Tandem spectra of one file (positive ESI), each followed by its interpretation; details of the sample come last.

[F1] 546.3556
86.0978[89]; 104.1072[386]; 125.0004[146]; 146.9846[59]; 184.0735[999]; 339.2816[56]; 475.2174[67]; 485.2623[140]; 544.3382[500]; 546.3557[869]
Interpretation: A weak lead: LPC 20:3, C28H52NO7P, [M+H]+. Observed at 8.5 min.
Peak formulas, by exact mass: 86.0978: C5H12N+; 104.1072: C5H14NO+; 125.0004: C2H6O4P+; 146.9846: C4H4O4P+; 184.0735: C5H15NO4P+; 546.3557: precursor

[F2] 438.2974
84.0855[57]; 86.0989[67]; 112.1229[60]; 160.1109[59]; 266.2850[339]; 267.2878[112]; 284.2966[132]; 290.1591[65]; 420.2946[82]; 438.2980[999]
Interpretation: A weak lead: LPE O-16:1, C21H44NO6P, [M+H]+. Observed at 8.6 min.

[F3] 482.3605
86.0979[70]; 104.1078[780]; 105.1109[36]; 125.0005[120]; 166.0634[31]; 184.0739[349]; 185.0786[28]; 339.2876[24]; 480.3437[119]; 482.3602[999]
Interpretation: Ranked ion formulas (unconfirmed): C24H53NO6P+ (score 0.70, explains 67%). The first would be C24H52NO6P as [M+H]+. If C24H53NO6P+: fragments: 184.0739 C5H15NO4P+, 125.0005 C2H6O4P+, 104.1078 C5H14NO+, 86.0979 C5H12N+. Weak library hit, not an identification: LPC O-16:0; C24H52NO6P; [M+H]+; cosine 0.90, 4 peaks. Observed at 8.6 min.

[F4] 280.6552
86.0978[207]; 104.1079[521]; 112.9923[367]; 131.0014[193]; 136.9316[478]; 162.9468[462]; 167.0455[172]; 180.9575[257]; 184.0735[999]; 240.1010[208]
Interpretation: Likely inorganic or metal-containing ion. A better scan would help confirm this. Observed at 8.6 min.

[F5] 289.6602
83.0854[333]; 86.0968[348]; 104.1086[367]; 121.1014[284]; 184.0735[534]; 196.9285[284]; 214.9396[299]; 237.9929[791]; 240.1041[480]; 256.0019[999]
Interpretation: Low-mass fragments fit 86.0968 C5H12N+, 83.0854 C6H11+. No formula scored well. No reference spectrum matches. Observed at 8.6 min.

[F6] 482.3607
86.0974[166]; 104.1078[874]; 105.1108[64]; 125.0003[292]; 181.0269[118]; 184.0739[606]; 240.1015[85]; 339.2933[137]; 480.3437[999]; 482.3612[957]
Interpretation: Probably LPC O-16:0, C24H52NO6P, as [M+H]+. Observed at 8.6 min.
Peak formulas, by exact mass: 86.0974: C5H12N+; 104.1078: C5H14NO+; 125.0003: C2H6O4P+; 181.0269: C5H10O5P+; 184.0739: C5H15NO4P+; 240.1015: C8H19NO5P+; 482.3612: precursor

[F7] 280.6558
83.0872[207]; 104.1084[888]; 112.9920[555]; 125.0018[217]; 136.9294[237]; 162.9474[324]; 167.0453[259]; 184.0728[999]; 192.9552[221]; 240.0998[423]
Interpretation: Likely inorganic or metal-containing ion. A better scan would help confirm this. Observed at 8.6 min.

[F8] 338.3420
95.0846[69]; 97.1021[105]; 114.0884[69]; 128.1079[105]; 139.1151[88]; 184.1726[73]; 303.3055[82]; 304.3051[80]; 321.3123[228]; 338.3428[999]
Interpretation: Composition C22H44NO+; not identified further. Observed at 8.6 min.

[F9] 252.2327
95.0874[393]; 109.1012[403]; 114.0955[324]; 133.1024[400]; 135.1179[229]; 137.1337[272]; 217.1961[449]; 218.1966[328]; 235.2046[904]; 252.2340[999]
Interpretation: Best ion formula, uncertain: C16H30NO+. Observed at 8.7 min.

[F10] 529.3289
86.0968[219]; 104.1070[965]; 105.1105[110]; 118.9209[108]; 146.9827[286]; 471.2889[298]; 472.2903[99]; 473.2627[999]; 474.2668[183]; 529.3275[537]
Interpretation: Low-mass fragments fit 104.1070 C5H14NO+, 86.0968 C5H12N+. Often a marker: 104.1070 (choline); isomers are possible. No formula scored well. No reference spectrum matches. Observed at 8.8 min.

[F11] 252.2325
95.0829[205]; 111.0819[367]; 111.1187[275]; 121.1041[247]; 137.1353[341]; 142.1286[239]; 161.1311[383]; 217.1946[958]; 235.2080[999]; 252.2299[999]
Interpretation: Losses from the precursor: NH3 to 235.2080. No formula scored well. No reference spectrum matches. Observed at 8.8 min.

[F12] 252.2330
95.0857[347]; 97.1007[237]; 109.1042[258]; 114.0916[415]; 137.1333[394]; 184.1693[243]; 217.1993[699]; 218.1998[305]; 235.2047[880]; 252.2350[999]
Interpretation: Best ion formula, uncertain: C16H30NO+. A better scan would help confirm this. Observed at 8.9 min.

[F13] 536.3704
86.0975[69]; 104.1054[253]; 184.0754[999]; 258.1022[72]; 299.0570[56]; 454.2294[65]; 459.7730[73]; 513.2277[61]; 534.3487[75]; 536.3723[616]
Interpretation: Composition C27H55NO7P+; not identified further. Observed at 8.9 min.

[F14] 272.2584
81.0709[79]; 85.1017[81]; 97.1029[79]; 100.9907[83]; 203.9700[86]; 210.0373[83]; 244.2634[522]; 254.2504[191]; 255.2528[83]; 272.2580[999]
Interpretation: Losses from the precursor: H2O to 254.2504. Low-mass fragments fit 85.1017 C6H13+. No formula scored well. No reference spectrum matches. Observed at 8.9 min.

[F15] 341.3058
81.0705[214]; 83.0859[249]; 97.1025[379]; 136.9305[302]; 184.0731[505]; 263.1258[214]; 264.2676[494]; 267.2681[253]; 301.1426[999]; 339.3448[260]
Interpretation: Low-mass fragments fit 83.0859 C6H11+, 81.0705 C6H9+. No formula scored well. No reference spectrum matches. Observed at 8.9 min.

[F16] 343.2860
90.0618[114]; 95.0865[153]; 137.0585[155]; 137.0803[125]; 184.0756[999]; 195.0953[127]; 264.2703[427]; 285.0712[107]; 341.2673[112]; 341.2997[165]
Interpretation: Low-mass fragments fit 95.0865 C7H11+. No formula scored well. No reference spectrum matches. Observed at 9.0 min.

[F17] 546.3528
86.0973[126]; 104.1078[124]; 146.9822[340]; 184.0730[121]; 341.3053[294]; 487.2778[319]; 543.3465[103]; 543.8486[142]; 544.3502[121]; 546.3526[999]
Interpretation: Low-mass fragments fit 104.1078 C5H14NO+, 86.0973 C5H12N+. Often a marker: 104.1078 (choline); isomers are possible. No formula scored well. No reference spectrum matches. Observed at 9.0 min.

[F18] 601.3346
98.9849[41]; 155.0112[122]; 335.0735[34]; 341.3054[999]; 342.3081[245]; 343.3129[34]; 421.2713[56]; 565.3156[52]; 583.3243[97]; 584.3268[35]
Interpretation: Probably LPI 18:0, C27H53O12P, as [M+H]+. Observed at 9.1 min.
Peak formulas, by exact mass: 98.9849: H4O4P+; 155.0112: C3H8O5P+; 341.3054: C21H41O3+; 565.3156: C27H50O10P+ loss of 2 H2O

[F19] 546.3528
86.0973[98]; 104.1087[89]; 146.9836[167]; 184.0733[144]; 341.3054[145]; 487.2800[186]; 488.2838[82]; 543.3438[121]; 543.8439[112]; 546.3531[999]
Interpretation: Probably LPC 18:0, C26H54NO7P, as [M+Na]+. Observed at 9.1 min.
Peak formulas, by exact mass: 86.0973: C5H12N+; 146.9836: C2H5NaO4P+; 341.3054: C21H41O3+; 487.2800: C23H45NaO7P+ loss of C3H9N; 546.3531: precursor

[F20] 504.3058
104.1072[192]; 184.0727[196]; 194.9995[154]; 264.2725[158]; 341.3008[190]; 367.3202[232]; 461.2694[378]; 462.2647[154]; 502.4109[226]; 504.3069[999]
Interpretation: Composition C23H48NNaO7P+; not identified further. A better scan would help confirm this. Observed at 9.1 min.

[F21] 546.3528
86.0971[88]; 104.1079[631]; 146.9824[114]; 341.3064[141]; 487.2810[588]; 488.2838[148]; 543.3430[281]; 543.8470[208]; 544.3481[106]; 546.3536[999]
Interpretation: A weak lead: LPC 18:0, C26H54NO7P, [M+Na]+. Observed at 9.1 min.
Peak formulas, by exact mass: 86.0971: C5H12N+; 104.1079: C5H14NO+; 146.9824: C2H5NaO4P+; 341.3064: C21H41O3+; 487.2810: C23H45NaO7P+ loss of C3H9N; 546.3536: precursor

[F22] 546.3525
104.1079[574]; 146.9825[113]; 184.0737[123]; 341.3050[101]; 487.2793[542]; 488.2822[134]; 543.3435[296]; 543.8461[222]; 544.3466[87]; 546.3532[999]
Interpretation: A weak lead: LPC 18:0, C26H54NO7P, [M+Na]+. Observed at 9.2 min.

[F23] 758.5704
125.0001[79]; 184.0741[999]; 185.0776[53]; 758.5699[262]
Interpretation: A weak lead: PC 34:2, C42H80NO8P, [M+H]+. Observed at 9.2 min.
Peak formulas, by exact mass: 125.0001: C2H6O4P+; 184.0741: C5H15NO4P+; 758.5699: precursor

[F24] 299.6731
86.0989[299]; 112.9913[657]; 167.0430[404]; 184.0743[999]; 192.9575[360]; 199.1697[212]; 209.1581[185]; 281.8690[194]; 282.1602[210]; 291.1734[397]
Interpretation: No formula scored well. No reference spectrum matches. Observed at 9.2 min.

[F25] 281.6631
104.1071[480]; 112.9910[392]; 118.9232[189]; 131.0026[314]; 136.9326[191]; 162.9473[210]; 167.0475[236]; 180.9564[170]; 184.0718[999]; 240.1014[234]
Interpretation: No formula scored well. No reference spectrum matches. Observed at 9.2 min.

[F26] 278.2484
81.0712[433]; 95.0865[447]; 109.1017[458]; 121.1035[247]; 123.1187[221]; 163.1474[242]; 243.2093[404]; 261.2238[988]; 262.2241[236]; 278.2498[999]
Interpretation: Best ion formula, uncertain: C18H32NO+. A better scan would help confirm this. Observed at 9.3 min.
Peak formulas, by exact mass: 81.0712: C6H9+ loss of C12H23NO; 95.0865: C7H11+ loss of C11H21NO; 109.1017: C8H13+ loss of C10H19NO; 261.2238: C18H29O+ loss of NH3; 278.2498: precursor

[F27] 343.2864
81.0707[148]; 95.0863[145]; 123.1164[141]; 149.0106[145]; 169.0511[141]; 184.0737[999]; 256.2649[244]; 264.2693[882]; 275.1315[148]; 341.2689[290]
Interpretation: Low-mass fragments fit 95.0863 C7H11+, 81.0707 C6H9+. No formula scored well. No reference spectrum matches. Observed at 9.3 min.

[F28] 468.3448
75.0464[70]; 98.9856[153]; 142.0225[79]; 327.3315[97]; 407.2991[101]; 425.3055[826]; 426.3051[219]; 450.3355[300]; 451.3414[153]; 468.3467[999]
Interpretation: Probably LPE O-18:0, C23H50NO6P, as [M+H]+. A better scan would help confirm this. Observed at 9.3 min.
Peak formulas, by exact mass: 98.9856: H4O4P+; 425.3055: C21H46O6P+ loss of C2H5N; 450.3355: C23H49NO5P+ loss of H2O; 468.3467: precursor

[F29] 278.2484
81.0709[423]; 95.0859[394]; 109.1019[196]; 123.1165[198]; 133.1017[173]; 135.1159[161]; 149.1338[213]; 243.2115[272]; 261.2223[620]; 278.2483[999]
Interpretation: Probably FA 18:3 amide, C18H31NO, as [M+H]+. Observed at 9.3 min.
Peak formulas, by exact mass: 81.0709: C6H9+ loss of C12H23NO; 95.0859: C7H11+ loss of C11H21NO; 109.1019: C8H13+ loss of C10H19NO; 123.1165: C9H15+ loss of C9H17NO; 133.1017: C10H13+ loss of C8H19NO; 149.1338: C11H17+ loss of C7H15NO; 243.2115: C18H27+ loss of H2O + NH3; 261.2223: C18H29O+ loss of NH3; 278.2483: precursor

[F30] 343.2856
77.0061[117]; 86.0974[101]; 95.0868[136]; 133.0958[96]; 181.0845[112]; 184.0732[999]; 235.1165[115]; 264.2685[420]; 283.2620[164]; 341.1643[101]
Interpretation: Low-mass fragments fit 95.0868 C7H11+, 86.0974 C5H12N+. No formula scored well. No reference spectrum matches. Observed at 9.3 min.

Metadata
Sample origin: Mus musculus
Acquired on: maXis 4G
Study design: Plasma from portal vein and peripheral blood of germ-free and specific-pathogen-free mice was profiled to see how the gut microbiota shapes circulating metabolites such as bile acids. Each sample was run undiluted and at 10x dilution.
Material: peripheral blood plasma
Extract: methanol
Setting: germ-free
Dose: undiluted
Dataset: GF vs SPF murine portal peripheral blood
